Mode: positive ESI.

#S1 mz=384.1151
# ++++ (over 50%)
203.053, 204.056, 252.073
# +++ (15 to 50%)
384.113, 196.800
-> Best ion formula, uncertain: C14H18N5O8+. This scan alone may not settle the call. Eluted at 0.2 min.

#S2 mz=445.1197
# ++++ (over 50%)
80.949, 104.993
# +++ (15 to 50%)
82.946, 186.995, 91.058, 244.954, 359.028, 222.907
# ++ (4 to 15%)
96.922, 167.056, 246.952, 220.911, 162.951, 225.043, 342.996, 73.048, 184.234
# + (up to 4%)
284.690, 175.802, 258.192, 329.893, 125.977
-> Best ion formula, uncertain: C20H26KN2O5S+. This scan alone may not settle the call. Some main peaks are unassigned, so the spectrum may be mixed. The spectrum may be mixed. Eluted at 0.2 min.

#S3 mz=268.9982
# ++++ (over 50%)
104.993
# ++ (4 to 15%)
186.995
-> Probably not a sample metabolite as such: salt cluster ion, C6H9O6Na4+. Estimated probability 0.97. Eluted at 0.2 min.

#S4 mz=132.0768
# ++++ (over 50%)
90.056 [C3H8NO2+ (CH2N2 lost)], 132.077 [C4H10N3O2+ (precursor)]
# + (up to 4%)
87.056, 114.067, 115.050
-> Likely Creatine, CN(CC(=O)O)C(=N)N (C4H9N3O2, [M+H]+). Likely class: Carboxylic acids and derivatives. Estimated probability 0.86. Eluted at 0.2 min.
Candidates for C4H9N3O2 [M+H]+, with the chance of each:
Creatine, CN(CC(=O)O)C(=N)N: 0.86
none of these: 0.14

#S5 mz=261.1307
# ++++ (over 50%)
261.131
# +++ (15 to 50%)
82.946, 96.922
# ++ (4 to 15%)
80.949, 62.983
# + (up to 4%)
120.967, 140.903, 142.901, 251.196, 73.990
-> Reads as inorganic or metal-containing ion. Estimated probability 0.80. The spectrum may be mixed. Eluted at 0.2 min.

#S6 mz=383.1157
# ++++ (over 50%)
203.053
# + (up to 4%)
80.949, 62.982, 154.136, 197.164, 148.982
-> Precursor loses C6H12O6 to 203.053. Candidate ion formulas, none certain: C18H23O7S+ (67% of fragment height). Eluted at 0.2 min.

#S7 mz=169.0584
# ++++ (over 50%)
151.048 [C5H8N2NaO2+ (H2O lost)]
# +++ (15 to 50%)
152.032 [C5H7NNaO3+ (NH3 lost)]
# ++ (4 to 15%)
169.058 [C5H10N2NaO3+ (precursor)], 135.820, 62.053
-> [M+Na]+ of C5H10N2O3; a weak lead is Glutamine, NC(=O)CCC(N)C(=O)O or something close to it. Estimated probability 0.62. Eluted at 0.2 min.
Candidates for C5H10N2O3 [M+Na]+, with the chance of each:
Glutamine, NC(=O)CCC(N)C(=O)O: 0.48
none of these: 0.52

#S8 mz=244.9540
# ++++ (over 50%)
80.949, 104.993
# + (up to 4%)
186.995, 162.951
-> Reads as inorganic or metal-containing ion. Estimated probability 0.80. Eluted at 0.2 min.

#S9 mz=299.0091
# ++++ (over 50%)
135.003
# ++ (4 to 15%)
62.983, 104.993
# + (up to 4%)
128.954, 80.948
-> Candidate ion formulas, none certain: C7H12N2O7PS+ (72% of fragment height). Eluted at 0.2 min.

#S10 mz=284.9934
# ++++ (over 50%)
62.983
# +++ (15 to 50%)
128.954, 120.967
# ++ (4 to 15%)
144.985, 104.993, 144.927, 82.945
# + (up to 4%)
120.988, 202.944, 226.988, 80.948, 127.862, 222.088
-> Reads as inorganic or metal-containing ion. Estimated probability 0.80. The spectrum may be mixed. Eluted at 0.2 min.

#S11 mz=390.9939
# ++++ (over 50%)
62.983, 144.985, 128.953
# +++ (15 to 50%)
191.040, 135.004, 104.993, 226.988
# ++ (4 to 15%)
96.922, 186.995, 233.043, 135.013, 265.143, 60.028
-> Reads as inorganic or metal-containing ion. Estimated probability 0.80. The spectrum may be mixed. Eluted at 0.2 min.

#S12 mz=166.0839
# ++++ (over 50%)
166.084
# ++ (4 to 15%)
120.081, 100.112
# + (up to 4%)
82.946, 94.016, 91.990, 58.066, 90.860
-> Best ion formula, uncertain: C7H13NNaO2+. This ion alone may not settle the call. Eluted at 0.2 min.

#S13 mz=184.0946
# ++++ (over 50%)
125.021 [C4H6NaO3+ (C3H9N lost)]
# +++ (15 to 50%)
184.094 [C7H15NNaO3+ (precursor)], 119.019, 137.029, 142.035
# ++ (4 to 15%)
82.945, 130.135, 176.082, 77.094
# + (up to 4%)
99.047, 51.937
-> Likely Carnitine, C[N+](C)(C)CC(O)CC(=O)O (C7H15NO3, [M+Na]+). Estimated probability 0.82. Eluted at 0.2 min.
Candidates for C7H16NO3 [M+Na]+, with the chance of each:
Carnitine, C[N+](C)(C)CC(O)CC(=O)O: 0.82
none of these: 0.18

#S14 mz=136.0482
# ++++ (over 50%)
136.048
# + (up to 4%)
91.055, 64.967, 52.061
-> Best ion formula, uncertain: C4H7N3NaO+. Eluted at 0.2 min.

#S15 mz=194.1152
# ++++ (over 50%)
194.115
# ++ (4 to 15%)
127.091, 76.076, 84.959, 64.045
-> Best ion formula, uncertain: C9H17NNaO2+. This scan alone may not settle the call. Eluted at 0.2 min.

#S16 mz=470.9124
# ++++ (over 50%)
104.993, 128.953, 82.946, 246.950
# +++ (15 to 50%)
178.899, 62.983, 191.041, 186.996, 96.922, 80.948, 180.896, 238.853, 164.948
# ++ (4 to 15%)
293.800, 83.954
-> Reads as inorganic or metal-containing ion. Estimated probability 0.80. The spectrum may be mixed. Eluted at 0.3 min.

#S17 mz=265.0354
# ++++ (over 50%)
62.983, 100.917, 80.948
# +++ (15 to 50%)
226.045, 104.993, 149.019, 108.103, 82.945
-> Reads as inorganic or metal-containing ion. Estimated probability 0.80. Eluted at 0.3 min.

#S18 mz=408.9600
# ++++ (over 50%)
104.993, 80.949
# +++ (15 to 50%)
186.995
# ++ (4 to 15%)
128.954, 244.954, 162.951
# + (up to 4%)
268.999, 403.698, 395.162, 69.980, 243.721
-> Probably not a sample metabolite as such: salt cluster ion, C8H12O8ClNa6+. Estimated probability 0.95. Eluted at 0.3 min.

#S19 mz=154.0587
# ++++ (over 50%)
136.048 [C4H7N3NaO+ (H2O lost)]
# + (up to 4%)
72.081, 63.087
-> Best ion formula, uncertain: C4H9N3NaO2+. Likely class: Carboxylic acids and derivatives. Estimated probability 0.88. Eluted at 0.3 min.
Candidates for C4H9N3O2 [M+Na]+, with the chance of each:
Creatine, CN(CC(=O)O)C(=N)N: 0.36
none of these: 0.64

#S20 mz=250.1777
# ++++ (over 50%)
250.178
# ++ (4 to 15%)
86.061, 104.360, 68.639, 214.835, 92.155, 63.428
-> The ion is C13H25NNaO2+. This ion alone may not settle the call. Eluted at 0.3 min.

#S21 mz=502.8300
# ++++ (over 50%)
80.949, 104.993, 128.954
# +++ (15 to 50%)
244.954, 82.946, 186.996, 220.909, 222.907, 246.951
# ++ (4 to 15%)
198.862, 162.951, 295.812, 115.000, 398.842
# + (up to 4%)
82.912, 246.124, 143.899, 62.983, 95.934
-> Reads as inorganic or metal-containing ion. Estimated probability 0.80. Eluted at 0.3 min.

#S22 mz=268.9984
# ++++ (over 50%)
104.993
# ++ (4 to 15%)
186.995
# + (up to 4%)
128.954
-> Probably not a sample metabolite as such: salt cluster ion, C6H9O6Na4+. Estimated probability 0.97. Eluted at 0.3 min.

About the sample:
Source: Homo sapiens
Acquired on: Thermo Scientific Q Exactive Orbitrap
This injection: treatment: intracerebroventricular transplantation of allogeneic neural stem cells; method: lipidomics positive mode; clinical group: secondary progressive multiple sclerosis; time: run-in start (before transplantation); material: cerebrospinal fluid; time group: START
Study: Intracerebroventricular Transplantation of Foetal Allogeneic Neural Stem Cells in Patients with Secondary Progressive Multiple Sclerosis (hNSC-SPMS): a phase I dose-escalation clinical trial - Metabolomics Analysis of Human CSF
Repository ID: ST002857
